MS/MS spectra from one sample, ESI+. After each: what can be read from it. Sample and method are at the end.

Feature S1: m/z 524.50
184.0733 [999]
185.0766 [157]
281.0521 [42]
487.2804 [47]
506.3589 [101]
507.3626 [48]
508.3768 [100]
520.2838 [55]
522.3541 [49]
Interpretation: Reads as siloxane background ion. This scan alone may not settle the call. tR 1145 s.

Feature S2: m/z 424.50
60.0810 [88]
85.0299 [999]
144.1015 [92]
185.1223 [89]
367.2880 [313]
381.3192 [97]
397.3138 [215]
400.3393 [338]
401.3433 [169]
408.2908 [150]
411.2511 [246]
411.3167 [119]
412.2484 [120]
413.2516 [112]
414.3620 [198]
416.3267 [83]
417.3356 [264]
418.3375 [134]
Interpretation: Reads as siloxane background ion. This scan alone may not settle the call. tR 1147 s.

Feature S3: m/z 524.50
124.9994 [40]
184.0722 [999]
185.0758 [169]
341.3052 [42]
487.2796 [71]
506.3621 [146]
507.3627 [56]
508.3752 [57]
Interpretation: Reads as siloxane background ion. This scan alone may not settle the call. tR 1146 s.

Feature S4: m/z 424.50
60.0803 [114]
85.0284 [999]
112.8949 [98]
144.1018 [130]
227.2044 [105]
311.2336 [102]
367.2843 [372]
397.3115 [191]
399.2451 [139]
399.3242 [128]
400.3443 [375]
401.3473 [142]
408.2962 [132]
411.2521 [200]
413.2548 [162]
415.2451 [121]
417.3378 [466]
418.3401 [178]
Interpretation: Reads as siloxane background ion. This scan alone may not settle the call. tR 1144 s.

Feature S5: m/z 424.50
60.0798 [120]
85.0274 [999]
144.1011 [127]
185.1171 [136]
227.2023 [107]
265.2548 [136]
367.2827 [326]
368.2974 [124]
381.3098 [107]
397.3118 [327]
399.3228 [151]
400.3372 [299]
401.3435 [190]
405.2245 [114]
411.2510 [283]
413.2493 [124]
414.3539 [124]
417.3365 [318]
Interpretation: Reads as siloxane background ion. This scan alone may not settle the call. tR 1146 s.

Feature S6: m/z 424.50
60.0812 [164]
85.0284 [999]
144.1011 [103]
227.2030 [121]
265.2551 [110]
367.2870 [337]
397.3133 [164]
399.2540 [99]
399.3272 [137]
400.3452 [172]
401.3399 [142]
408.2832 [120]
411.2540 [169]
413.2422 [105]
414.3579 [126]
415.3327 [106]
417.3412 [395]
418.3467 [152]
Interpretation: Reads as siloxane background ion. This scan alone may not settle the call. tR 1145 s.

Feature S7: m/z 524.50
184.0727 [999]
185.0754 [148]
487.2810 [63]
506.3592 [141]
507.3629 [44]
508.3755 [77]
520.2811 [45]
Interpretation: Reads as siloxane background ion. This scan alone may not settle the call. tR 1146 s.

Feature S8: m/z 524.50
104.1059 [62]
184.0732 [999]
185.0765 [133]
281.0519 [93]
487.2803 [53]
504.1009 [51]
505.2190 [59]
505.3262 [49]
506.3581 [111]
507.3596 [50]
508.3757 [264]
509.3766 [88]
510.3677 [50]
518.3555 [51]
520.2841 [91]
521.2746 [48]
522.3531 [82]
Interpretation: Reads as siloxane background ion. This scan alone may not settle the call. tR 1144 s.

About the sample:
Source: Homo sapiens
MS platform: TripleTOF 5600+
Study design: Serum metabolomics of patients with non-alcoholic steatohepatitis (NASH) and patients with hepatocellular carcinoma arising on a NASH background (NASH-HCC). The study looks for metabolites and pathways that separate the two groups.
Method: SWATH positive mode
Material: serum
Clinical group: NASH without carcinoma
Dataset: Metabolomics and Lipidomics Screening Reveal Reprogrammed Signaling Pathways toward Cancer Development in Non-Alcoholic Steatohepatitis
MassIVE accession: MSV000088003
